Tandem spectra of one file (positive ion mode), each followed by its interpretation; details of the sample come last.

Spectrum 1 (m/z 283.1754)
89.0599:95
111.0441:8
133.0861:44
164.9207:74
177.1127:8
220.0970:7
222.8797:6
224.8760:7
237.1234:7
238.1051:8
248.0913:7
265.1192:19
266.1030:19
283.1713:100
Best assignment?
By mass alone: 133.0861 C6H13O3+, 89.0599 C4H9O2+. Possible markers: 133.0861 (polyethylene glycol unit), 89.0599 (polyethylene glycol unit). RT 43 s.

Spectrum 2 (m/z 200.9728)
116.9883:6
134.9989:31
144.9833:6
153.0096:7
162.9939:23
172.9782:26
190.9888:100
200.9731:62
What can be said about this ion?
Likely calcium adduct ion: CaC8H3NO3+. RT 33 s.

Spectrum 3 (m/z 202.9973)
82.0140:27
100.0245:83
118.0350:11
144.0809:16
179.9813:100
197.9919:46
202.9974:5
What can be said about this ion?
Likely magnesium adduct ion: MgC4H7N2O4S+. RT 40 s.

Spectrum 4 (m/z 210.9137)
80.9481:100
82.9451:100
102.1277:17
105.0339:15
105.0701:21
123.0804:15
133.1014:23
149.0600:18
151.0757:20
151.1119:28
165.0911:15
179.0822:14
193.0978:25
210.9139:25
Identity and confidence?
Not annotated. RT 45 s.

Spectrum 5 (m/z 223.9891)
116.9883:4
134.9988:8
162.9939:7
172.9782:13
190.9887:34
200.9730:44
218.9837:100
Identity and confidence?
Reads as metal adduct ion. RT 34 s.

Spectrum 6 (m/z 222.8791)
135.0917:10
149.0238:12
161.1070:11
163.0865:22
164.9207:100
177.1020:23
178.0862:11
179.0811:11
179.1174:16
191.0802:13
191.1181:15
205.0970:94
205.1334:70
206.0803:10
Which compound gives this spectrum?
Not annotated. RT 40 s.

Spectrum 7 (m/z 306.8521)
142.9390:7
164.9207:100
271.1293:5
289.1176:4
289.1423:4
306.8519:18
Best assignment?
Reads as inorganic or metal-containing ion. A better scan would help confirm this. RT 46 s.

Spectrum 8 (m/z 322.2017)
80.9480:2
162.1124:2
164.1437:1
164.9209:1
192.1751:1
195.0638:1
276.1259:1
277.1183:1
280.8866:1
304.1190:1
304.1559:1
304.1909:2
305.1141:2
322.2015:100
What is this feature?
Tentative composition C18H28NO4+. A better scan would help confirm this. RT 43 s.

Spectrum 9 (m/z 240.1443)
85.0285:38 <C4H5O2+>
87.0442:25 <C4H7O2+>
89.0600:27 <C4H9O2+>
95.0494:22 <C6H7O+>
97.0285:38 <C5H5O2+>
99.0443:31 <C5H7O2+>
111.0442:28 <C6H7O2+>
127.0392:100 <C6H7O3+>
155.0346:25
164.0707:22
169.0497:33
182.0813:73
187.0605:41
205.0704:37
Best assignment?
Tentative composition C9H22NO6+. The call may need more than this one scan. RT 49 s.

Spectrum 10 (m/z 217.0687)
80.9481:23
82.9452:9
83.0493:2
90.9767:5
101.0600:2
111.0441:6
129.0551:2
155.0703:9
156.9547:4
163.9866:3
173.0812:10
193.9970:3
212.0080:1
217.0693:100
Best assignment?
Tentative composition C7H14NaO6+. A better scan would help confirm this. RT 45 s.

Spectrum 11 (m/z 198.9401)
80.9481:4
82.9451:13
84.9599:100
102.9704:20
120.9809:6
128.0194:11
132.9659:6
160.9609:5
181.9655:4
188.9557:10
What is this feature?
Reads as inorganic or metal-containing ion. RT 37 s.

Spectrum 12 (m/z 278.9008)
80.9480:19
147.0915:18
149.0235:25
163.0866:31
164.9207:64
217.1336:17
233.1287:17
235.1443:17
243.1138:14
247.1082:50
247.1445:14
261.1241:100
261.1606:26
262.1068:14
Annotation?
Reads as inorganic or metal-containing ion. A better scan would help confirm this. RT 39 s.

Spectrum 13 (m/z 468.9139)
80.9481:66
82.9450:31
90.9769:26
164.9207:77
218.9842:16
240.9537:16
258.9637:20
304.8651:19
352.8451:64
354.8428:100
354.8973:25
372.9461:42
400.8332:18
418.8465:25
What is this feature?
Reads as inorganic or metal-containing ion. RT 36 s.

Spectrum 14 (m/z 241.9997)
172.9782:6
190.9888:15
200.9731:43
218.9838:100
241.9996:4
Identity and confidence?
Reads as inorganic or metal-containing ion. RT 35 s.

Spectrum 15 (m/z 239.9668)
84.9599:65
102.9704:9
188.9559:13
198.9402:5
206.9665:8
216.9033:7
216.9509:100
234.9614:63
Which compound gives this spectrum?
Reads as inorganic or metal-containing ion. RT 37 s.

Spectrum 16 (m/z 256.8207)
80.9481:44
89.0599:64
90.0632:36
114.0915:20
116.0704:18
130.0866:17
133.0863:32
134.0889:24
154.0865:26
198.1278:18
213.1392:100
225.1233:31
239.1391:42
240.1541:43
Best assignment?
Reads as inorganic or metal-containing ion. A better scan would help confirm this. RT 39 s.

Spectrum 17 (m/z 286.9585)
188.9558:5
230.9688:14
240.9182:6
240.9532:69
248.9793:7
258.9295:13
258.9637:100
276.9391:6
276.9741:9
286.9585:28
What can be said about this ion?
Reads as inorganic or metal-containing ion. RT 36 s.

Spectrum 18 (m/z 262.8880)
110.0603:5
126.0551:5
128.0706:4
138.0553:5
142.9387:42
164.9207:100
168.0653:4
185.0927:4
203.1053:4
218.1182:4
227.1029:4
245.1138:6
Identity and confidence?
Reads as inorganic or metal-containing ion. RT 49 s.

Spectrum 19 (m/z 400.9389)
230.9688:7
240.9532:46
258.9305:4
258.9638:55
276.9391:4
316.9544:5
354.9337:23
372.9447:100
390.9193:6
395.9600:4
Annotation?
Reads as inorganic or metal-containing ion. RT 34 s.

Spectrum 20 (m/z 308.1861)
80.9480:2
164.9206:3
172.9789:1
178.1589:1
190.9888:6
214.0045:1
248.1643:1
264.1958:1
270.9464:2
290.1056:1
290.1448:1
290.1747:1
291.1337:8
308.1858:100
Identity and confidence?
Composition C17H26NO4+; not identified further. A better scan would help confirm this. RT 43 s.

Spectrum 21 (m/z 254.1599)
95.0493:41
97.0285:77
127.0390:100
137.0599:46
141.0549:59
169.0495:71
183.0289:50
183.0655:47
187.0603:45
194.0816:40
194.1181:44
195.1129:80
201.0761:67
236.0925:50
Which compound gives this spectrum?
Tentative composition C10H24NO6+. The call may need more than this one scan. RT 49 s.

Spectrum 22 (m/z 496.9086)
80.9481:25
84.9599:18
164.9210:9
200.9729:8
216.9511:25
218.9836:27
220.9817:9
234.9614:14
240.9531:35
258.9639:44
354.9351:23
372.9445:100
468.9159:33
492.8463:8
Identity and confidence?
Reads as inorganic or metal-containing ion. A better scan would help confirm this. RT 36 s.

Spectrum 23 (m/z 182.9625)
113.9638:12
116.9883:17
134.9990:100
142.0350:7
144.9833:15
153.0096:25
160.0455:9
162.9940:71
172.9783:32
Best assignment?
Reads as inorganic or metal-containing ion. A better scan would help confirm this. RT 35 s.

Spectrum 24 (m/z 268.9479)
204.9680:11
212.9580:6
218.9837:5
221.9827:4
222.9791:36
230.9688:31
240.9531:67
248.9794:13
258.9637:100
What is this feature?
Reads as inorganic or metal-containing ion. RT 35 s.

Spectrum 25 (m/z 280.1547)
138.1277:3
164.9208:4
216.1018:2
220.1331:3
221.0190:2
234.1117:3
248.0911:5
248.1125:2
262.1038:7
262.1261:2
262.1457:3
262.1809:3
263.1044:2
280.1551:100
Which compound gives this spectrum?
Tentative composition C15H22NO4+. A better scan would help confirm this. RT 41 s.

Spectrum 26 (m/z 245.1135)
80.9483:5
82.9450:3
111.0437:2 <C6H7O2+>
126.0546:2 <C6H8NO2+>
137.0703:3 <C7H9N2O+>
138.0548:2 <C7H8NO2+>
164.9204:8
186.1003:24
199.1076:3 <C9H15N2O3+>
209.0930:5 <C10H13N2O3+>
227.0805:3
227.1028:2 <C10H15N2O4+>
230.0900:17 <C9H14N2O5+•>
245.1125:100 <precursor>
Identity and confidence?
Likely palythine, COC1C(=N)CC(O)(CO)CC1=NCC(=O)O or a close isomer (C10H16N2O5, [M+H]+). RT 46 s.
Chance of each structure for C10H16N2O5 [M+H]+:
0.41 palythine, COC1C(=N)CC(O)(CO)CC1=NCC(=O)O
0.59 other

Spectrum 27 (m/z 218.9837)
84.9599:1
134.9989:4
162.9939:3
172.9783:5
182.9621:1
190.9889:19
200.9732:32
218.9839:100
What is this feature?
Reads as inorganic or metal-containing ion. A better scan would help confirm this. RT 34 s.

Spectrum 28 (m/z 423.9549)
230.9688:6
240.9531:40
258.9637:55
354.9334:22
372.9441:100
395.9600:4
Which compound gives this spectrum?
Reads as inorganic or metal-containing ion. RT 35 s.

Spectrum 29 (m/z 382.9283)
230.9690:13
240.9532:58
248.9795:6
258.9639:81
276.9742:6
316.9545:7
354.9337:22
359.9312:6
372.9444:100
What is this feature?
Reads as inorganic or metal-containing ion. RT 35 s.

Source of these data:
Source given for the study: Ocean Environmental Samples
Acquired on: Q Exactive
Method: Q Exactive
Title: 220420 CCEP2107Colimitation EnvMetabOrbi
Keywords: Ocean
